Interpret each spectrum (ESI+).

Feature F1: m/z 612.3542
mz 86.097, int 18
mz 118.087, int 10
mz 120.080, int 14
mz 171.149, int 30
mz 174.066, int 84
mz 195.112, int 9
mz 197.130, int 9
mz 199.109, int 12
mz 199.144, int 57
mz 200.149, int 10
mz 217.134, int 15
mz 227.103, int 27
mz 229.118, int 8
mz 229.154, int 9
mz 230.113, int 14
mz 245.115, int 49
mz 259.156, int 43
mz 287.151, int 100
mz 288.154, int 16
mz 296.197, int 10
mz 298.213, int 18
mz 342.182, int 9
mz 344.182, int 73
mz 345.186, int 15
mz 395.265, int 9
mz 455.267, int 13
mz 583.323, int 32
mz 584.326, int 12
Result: Low-mass fragments fit 118.087 C5H12NO2+, 86.097 C5H12N+. Possible markers: 86.097 (leucine or isoleucine immonium). Observed at 173 s.

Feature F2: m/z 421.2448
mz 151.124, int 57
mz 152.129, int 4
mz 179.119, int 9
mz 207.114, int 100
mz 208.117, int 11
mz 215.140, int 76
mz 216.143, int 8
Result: C21H33N4O5+; most likely C21H32N4O5 as [M+H]+. No structure assigned. Likely class: Carboxylic acids and derivatives. Observed at 176 s.
Peaks:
- 215.140 = C10H19N2O3+
- 207.114 = C11H15N2O2+
- 179.119 = C10H15N2O+
- 151.124 = C9H15N2+

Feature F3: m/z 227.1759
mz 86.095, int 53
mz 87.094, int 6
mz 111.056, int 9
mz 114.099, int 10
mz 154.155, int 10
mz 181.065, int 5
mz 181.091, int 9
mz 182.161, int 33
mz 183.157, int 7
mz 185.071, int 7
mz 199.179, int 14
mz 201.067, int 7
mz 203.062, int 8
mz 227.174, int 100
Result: Ion formula C12H23N2O2+; adduct and structure open. This scan alone may not settle the call. Observed at 171 s.

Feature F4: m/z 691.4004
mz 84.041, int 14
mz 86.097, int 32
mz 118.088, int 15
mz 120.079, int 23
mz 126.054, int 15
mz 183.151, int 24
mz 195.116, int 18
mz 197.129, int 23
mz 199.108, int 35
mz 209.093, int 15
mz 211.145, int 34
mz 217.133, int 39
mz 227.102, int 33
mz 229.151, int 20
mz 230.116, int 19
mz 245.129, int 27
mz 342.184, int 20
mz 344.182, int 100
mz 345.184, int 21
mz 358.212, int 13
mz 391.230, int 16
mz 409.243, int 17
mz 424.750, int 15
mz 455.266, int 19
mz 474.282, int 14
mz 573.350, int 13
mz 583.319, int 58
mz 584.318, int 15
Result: Low-mass fragments fit 118.088 C5H12NO2+, 86.097 C5H12N+. Possible markers: 86.097 (leucine or isoleucine immonium). Observed at 182 s.

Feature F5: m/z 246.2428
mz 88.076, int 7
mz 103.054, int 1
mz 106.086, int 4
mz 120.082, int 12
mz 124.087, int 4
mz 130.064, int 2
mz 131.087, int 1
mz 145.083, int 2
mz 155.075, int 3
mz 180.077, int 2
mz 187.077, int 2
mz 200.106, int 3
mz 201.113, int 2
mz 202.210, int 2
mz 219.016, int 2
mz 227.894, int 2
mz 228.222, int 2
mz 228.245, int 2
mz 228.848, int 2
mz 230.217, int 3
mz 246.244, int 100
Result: Best ion formula, uncertain: C14H32NO2+. Observed at 184 s.

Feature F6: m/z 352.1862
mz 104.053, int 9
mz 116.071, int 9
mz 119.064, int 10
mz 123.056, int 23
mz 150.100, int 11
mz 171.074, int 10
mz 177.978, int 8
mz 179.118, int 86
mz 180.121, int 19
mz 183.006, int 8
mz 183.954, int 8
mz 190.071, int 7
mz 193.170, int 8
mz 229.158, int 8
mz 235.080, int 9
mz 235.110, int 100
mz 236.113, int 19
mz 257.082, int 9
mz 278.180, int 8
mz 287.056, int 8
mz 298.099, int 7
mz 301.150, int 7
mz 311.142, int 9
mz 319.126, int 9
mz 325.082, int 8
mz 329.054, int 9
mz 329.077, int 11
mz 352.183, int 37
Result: Low-mass fragments fit 116.071 C5H10NO2+. Observed at 194 s.

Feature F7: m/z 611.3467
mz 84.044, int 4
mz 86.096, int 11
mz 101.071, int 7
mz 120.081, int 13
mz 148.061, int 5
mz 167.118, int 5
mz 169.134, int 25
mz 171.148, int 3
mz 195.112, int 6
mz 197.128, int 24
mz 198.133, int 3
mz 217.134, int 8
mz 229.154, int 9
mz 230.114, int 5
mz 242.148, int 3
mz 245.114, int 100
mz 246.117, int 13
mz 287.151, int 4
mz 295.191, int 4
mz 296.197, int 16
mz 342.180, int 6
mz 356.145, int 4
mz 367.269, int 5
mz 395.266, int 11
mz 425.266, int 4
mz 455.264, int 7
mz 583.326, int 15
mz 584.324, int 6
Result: Low-mass fragments fit 120.081 C8H10N+, 101.071 C4H9N2O+, 86.096 C5H12N+. Observed at 170 s.

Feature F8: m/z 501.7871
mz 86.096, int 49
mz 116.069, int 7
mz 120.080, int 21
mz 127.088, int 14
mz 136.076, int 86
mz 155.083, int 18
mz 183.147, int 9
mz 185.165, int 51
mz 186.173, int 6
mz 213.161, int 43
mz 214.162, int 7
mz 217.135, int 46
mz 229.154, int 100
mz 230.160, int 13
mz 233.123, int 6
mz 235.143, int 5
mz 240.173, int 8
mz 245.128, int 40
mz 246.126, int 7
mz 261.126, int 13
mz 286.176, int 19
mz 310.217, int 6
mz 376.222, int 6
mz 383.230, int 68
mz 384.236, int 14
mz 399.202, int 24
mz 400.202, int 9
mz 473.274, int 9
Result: Low-mass fragments fit 116.069 C5H10NO2+, 86.096 C5H12N+. Possible markers: 86.096 (leucine or isoleucine immonium). Observed at 173 s.

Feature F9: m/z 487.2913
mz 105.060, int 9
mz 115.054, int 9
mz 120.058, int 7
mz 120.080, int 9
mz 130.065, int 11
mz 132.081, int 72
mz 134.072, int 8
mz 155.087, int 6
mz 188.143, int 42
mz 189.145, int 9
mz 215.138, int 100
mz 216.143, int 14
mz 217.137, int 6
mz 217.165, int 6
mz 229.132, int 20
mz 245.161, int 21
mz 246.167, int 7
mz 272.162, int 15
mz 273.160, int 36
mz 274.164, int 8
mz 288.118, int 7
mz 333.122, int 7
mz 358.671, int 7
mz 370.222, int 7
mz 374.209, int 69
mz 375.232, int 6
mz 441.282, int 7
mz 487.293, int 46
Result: Best ion formula, uncertain: C26H39N4O5+. Observed at 178 s.
Peaks:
- 487.293 = C26H39N4O5+ (precursor)
- 333.122 = C15H17N4O5+ loss of C11H22
- 273.160 = C16H21N2O2+
- 245.161 = C10H21N4O3+
- 229.132 = C14H17N2O+
- 217.165 = C9H21N4O2+
- 215.138 = C10H19N2O3+
- 188.143 = C13H18N+
- 155.087 = C12H11+
- 134.072 = C7H8N3+
- 132.081 = C9H10N+
- 130.065 = C9H8N+
- 120.080 = C8H10N+
- 115.054 = C9H7+

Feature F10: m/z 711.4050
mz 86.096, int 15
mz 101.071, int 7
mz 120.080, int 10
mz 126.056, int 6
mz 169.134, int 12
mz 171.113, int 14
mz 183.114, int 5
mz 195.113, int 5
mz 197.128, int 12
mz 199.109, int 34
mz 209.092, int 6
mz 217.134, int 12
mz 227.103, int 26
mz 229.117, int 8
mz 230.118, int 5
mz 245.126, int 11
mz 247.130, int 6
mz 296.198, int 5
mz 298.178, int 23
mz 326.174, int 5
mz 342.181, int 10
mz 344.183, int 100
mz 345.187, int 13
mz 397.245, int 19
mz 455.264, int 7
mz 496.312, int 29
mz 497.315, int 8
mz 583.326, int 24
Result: Low-mass fragments fit 126.056 C6H8NO2+, 101.071 C4H9N2O+, 86.096 C5H12N+. Possible markers: 86.096 (leucine or isoleucine immonium). Observed at 174 s.

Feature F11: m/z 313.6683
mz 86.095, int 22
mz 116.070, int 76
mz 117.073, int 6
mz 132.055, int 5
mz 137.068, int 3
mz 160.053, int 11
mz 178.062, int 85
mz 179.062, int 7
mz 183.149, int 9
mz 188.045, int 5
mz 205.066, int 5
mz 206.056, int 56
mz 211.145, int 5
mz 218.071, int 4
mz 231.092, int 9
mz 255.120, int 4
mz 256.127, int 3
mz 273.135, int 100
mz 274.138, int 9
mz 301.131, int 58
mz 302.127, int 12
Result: Low-mass fragments fit 86.095 C5H12N+. Possible markers: 86.095 (leucine or isoleucine immonium). Observed at 188 s.

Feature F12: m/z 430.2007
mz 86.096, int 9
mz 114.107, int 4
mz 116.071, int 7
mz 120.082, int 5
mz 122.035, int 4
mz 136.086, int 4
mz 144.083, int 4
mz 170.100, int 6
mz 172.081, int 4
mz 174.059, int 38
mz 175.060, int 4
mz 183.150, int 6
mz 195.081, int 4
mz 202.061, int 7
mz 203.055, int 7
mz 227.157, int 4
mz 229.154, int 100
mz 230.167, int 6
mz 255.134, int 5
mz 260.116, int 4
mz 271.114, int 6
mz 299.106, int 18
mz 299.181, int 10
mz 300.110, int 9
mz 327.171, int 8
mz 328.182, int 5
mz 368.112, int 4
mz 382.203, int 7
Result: C19H32N3O6S+; most likely C19H31N3O6S as [M+H]+. No structure assigned. Likely class: Carboxylic acids and derivatives. This scan alone may not settle the call. Observed at 177 s.
Peaks:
- 299.181 = C15H27N2O2S+ loss of C4H5NO4
- 299.106 = C13H19N2O4S+ loss of C6H13NO2
- 255.134 = C12H19N2O4+ loss of C7H13NO2S
- 229.154 = C11H21N2O3+
- 202.061 = C10H8N3O2+
- 183.150 = C10H19N2O+
- 174.059 = C7H12NO2S+
- 170.100 = C9H16NS+
- 136.086 = C7H10N3+
- 122.035 = C5H4N3O+
- 120.082 = C8H10N+
- 116.071 = C5H10NO2+
- 86.096 = C5H12N+

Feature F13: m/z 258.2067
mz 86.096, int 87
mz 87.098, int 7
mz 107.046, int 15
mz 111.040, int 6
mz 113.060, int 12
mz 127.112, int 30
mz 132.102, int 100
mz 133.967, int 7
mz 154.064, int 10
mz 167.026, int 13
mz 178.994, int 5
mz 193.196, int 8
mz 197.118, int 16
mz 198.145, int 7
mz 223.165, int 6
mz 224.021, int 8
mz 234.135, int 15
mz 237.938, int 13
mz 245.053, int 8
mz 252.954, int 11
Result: C14H28NO3+; most likely C14H27NO3 as [M+H]+. No structure assigned. This scan alone may not settle the call. Observed at 229 s.
Peaks:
- 132.102 = C6H14NO2+ loss of C8H14O
- 127.112 = C8H15O+ loss of C6H13NO2
- 113.060 = C6H9O2+ loss of C8H19NO
- 86.096 = C5H12N+ loss of C9H16O3

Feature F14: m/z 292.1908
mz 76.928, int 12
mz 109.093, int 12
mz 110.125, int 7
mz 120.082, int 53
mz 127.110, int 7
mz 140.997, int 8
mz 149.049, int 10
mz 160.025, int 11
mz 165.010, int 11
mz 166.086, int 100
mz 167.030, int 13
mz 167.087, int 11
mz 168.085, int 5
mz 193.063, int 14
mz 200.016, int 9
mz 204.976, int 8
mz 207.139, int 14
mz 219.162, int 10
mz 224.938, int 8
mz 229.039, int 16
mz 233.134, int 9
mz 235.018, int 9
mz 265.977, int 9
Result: [M+H]+ of C17H25NO3; best candidate, uncertain: Phe-C8:0, CCCCCCCC(=O)NC(Cc1ccccc1)C(=O)O. Observed at 234 s.
Chance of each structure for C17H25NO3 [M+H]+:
- Phe-C8:0, CCCCCCCC(=O)NC(Cc1ccccc1)C(=O)O, p=0.56
- CC(C)CCCCC(=O)NC(Cc1ccccc1)C(=O)O (in silico), p=0.03
- something else, p=0.41
Peaks:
- 207.139 = C13H19O2+ loss of C4H7NO
- 166.086 = C9H12NO2+ loss of C8H14O
- 127.110 = C8H15O+ loss of C9H11NO2
- 120.082 = C8H10N+ loss of C9H16O3

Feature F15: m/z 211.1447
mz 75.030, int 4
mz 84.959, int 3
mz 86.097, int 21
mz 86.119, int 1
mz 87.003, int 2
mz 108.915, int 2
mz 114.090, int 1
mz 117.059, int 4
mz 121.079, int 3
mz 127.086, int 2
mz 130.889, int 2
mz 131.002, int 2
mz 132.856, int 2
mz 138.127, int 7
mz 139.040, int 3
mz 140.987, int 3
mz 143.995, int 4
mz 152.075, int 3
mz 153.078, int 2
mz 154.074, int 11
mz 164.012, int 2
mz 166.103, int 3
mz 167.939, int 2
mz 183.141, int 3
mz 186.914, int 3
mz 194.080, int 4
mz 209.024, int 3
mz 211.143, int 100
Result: Best ion formula, uncertain: C11H19N2O2+. Observed at 228 s.
Peaks:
- 211.143 = C11H19N2O2+ (precursor)
- 138.127 = C9H16N+ loss of C2H3NO2
- 127.086 = C6H11N2O+ loss of C5H8O
- 114.090 = C6H12NO+ loss of C5H7NO
- 86.097 = C5H12N+ loss of C6H7NO2

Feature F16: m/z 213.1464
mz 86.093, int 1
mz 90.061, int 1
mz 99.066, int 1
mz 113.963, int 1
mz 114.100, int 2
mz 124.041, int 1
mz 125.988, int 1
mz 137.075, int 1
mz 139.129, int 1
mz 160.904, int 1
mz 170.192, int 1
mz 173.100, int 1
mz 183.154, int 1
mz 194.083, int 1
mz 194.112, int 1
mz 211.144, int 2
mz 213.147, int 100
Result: Ion formula C10H22NaO3+; adduct and structure open. Another ion of the same compound would help confirm this. Observed at 186 s.

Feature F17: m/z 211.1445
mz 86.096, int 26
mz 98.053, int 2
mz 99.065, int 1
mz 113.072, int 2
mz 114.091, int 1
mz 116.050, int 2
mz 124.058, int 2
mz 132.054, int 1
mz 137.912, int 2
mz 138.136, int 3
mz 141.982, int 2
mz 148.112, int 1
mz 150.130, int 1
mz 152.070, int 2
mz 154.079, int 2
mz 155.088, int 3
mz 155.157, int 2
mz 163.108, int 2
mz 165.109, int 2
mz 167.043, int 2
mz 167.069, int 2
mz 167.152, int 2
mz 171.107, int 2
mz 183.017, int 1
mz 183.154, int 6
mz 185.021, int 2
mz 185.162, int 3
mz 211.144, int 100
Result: C11H19N2O2+; most likely C11H18N2O2 as [M+H]+. No structure assigned. Observed at 184 s.
Peaks:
- 211.144 = C11H19N2O2+ (precursor)
- 152.070 = C8H10NO2+ loss of C3H9N
- 148.112 = C10H14N+ loss of CH5NO2
- 116.050 = C8H6N+ loss of C3H13NO2
- 114.091 = C6H12NO+ loss of C5H7NO
- 113.072 = C5H9N2O+ loss of C6H10O
- 86.096 = C5H12N+ loss of C6H7NO2

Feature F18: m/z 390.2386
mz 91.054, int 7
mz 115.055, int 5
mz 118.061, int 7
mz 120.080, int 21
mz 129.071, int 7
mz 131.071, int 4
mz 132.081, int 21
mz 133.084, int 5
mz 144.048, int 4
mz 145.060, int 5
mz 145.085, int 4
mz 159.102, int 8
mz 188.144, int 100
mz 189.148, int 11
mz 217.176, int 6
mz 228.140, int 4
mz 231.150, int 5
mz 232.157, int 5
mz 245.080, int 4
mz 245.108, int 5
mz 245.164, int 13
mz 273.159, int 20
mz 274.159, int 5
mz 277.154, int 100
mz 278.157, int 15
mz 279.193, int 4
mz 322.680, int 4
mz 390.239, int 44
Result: Best ion formula, uncertain: C21H32N3O4+. Observed at 180 s.
Peaks:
- 390.239 = C21H32N3O4+ (precursor)
- 277.154 = C15H21N2O3+ loss of C6H11NO
- 274.159 = C20H20N+ loss of CH12N2O4
- 273.159 = C16H21N2O2+ loss of C5H11NO2
- 245.164 = C15H21N2O+ loss of C6H11NO3
- 231.150 = C14H19N2O+ loss of C7H13NO3
- 228.140 = C15H18NO+ loss of C6H14N2O3
- 188.144 = C13H18N+
- 159.102 = C8H15O3+
- 145.060 = C5H9N2O3+
- 132.081 = C9H10N+
- 129.071 = C10H9+
- 120.080 = C8H10N+
- 118.061 = C3H8N3O2+
- 115.055 = C9H7+
- 91.054 = C7H7+

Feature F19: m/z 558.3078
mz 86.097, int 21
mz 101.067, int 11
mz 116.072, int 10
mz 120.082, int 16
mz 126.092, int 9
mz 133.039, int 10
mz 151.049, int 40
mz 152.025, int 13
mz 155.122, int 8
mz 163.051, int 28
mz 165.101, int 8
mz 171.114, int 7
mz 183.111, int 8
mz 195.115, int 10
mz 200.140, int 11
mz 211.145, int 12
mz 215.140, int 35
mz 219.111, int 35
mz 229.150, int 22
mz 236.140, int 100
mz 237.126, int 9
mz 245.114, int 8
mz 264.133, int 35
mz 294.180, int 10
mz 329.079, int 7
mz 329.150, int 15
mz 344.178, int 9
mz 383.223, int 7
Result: Low-mass fragments fit 116.072 C5H10NO2+, 86.097 C5H12N+. Possible markers: 86.097 (leucine or isoleucine immonium). Observed at 178 s.

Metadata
Source given for the study: Escherichia coli
Acquired on: maXis 4G
Preparation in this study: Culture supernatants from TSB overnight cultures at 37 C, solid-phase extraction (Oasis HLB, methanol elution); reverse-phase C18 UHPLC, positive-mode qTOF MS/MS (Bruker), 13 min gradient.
Material: culture supernatant
Extract: solid-phase extraction, methanol eluate
Medium: tryptic soy broth
Title: AMG Bloom Attack
